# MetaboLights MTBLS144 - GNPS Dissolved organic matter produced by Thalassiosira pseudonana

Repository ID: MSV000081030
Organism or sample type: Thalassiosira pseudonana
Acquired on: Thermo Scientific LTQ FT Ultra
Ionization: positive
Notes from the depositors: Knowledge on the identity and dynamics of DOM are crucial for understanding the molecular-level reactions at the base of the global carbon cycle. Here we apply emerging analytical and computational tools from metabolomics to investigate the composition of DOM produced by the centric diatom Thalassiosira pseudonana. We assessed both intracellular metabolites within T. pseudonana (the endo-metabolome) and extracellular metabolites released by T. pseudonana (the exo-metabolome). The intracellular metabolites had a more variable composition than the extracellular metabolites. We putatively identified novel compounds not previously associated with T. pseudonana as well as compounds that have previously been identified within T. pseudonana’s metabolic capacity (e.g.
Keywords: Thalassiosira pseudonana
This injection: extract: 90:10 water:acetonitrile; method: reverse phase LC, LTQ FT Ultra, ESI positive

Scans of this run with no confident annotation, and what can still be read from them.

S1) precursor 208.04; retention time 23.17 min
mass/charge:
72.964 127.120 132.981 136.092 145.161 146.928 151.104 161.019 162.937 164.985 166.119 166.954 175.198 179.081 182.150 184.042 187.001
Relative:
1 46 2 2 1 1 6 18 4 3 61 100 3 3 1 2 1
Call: Likely inorganic or metal-containing ion. This scan alone may not settle the call.

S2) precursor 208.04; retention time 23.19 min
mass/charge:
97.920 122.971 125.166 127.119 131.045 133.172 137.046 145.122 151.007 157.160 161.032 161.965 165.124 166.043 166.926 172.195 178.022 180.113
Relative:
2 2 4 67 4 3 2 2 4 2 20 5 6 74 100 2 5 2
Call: Likely inorganic or metal-containing ion. This scan alone may not settle the call.

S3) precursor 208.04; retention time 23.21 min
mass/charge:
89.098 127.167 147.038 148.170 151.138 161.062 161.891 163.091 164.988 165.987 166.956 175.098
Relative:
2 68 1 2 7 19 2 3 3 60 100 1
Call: Likely inorganic or metal-containing ion. This scan alone may not settle the call.

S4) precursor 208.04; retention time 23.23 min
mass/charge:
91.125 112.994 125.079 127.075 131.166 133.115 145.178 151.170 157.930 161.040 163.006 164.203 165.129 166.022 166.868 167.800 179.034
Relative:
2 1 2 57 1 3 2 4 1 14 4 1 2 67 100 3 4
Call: Likely inorganic or metal-containing ion. This scan alone may not settle the call.

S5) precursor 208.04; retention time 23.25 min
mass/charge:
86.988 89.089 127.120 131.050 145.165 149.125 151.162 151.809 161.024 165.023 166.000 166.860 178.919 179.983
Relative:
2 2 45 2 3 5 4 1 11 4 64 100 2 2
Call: Likely inorganic or metal-containing ion. This scan alone may not settle the call.

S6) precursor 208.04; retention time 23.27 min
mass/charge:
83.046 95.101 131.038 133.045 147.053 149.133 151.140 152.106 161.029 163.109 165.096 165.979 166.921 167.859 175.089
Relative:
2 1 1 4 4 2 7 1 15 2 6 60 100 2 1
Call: Likely inorganic or metal-containing ion. This scan alone may not settle the call.

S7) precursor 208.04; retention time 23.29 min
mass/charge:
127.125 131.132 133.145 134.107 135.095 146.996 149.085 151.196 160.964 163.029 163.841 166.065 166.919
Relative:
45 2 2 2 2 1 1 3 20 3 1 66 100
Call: Likely inorganic or metal-containing ion. This scan alone may not settle the call.

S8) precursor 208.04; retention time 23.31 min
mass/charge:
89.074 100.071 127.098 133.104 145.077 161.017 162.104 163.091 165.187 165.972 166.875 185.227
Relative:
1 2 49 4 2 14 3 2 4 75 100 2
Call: Likely inorganic or metal-containing ion.

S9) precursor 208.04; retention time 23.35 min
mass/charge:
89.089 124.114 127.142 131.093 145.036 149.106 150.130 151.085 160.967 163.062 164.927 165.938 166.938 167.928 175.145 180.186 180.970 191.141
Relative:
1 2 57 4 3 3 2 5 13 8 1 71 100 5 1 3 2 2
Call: Likely inorganic or metal-containing ion. This scan alone may not settle the call.

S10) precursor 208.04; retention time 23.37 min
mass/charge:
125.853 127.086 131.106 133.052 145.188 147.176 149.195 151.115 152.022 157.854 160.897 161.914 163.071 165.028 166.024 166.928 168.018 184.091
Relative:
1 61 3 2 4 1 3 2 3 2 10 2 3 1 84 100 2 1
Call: Likely inorganic or metal-containing ion. This scan alone may not settle the call.

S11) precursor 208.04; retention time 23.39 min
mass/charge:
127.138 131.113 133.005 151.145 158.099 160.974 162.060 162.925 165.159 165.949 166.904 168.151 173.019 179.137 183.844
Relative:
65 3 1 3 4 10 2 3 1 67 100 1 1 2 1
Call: Likely inorganic or metal-containing ion. This scan alone may not settle the call.

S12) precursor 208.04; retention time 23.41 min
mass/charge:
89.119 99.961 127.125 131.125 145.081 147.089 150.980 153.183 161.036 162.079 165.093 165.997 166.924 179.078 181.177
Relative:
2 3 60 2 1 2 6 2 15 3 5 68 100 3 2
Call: Likely inorganic or metal-containing ion. This scan alone may not settle the call.

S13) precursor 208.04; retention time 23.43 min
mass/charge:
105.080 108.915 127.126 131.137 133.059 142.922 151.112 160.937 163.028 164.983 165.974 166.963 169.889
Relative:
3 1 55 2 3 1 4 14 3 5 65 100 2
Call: Likely inorganic or metal-containing ion.

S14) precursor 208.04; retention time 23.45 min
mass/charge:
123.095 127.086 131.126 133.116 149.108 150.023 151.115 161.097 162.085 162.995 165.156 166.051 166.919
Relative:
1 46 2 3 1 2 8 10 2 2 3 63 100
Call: Likely inorganic or metal-containing ion. This scan alone may not settle the call.

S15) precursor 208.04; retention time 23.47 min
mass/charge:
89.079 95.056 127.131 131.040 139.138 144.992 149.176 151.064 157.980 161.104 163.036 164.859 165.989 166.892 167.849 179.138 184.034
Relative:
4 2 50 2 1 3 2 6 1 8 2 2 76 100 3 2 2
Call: Likely inorganic or metal-containing ion. This scan alone may not settle the call.

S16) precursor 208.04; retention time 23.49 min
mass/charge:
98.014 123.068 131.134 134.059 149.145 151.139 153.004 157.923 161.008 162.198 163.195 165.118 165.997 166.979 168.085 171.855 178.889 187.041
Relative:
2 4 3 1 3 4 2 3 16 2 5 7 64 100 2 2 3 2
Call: Likely inorganic or metal-containing ion. This scan alone may not settle the call.

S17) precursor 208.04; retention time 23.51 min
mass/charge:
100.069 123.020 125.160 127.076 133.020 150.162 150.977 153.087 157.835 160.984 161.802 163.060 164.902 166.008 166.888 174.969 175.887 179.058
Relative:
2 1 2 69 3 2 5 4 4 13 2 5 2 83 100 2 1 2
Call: Likely inorganic or metal-containing ion. This scan alone may not settle the call.

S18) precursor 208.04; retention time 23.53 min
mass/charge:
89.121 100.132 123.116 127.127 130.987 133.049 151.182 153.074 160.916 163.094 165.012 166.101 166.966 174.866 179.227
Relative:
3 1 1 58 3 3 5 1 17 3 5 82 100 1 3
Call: Likely inorganic or metal-containing ion. This scan alone may not settle the call.

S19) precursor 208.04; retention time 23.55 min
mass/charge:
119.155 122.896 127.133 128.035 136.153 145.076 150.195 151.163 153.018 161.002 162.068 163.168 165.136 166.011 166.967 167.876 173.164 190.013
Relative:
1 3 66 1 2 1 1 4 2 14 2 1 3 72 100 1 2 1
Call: Likely inorganic or metal-containing ion. This scan alone may not settle the call.

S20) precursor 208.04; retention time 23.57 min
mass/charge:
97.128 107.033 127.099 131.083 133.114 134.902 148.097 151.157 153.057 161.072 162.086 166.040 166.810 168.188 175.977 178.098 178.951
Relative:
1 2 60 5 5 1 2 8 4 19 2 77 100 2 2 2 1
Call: Likely inorganic or metal-containing ion. This scan alone may not settle the call.

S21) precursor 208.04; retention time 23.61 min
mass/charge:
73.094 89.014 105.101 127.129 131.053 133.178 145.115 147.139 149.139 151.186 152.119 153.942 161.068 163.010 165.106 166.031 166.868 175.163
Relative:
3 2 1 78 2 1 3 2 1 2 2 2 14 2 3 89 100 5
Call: Likely inorganic or metal-containing ion. This scan alone may not settle the call.

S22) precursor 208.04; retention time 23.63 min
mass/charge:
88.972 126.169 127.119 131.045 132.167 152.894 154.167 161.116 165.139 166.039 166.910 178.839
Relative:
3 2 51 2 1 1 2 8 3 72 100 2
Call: Likely inorganic or metal-containing ion. This scan alone may not settle the call.

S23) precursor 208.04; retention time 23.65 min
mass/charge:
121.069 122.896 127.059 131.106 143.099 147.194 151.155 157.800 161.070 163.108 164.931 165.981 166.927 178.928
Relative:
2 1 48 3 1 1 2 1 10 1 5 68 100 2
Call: Likely inorganic or metal-containing ion. This scan alone may not settle the call.

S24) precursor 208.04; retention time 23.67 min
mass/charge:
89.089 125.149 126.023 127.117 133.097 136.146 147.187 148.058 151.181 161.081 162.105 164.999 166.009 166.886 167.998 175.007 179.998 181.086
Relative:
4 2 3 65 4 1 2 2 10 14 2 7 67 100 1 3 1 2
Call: Likely inorganic or metal-containing ion. This scan alone may not settle the call.

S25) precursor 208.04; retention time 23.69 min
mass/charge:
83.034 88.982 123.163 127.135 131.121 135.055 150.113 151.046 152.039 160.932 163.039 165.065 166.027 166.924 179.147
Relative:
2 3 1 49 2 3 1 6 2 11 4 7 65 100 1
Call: Likely inorganic or metal-containing ion. This scan alone may not settle the call.
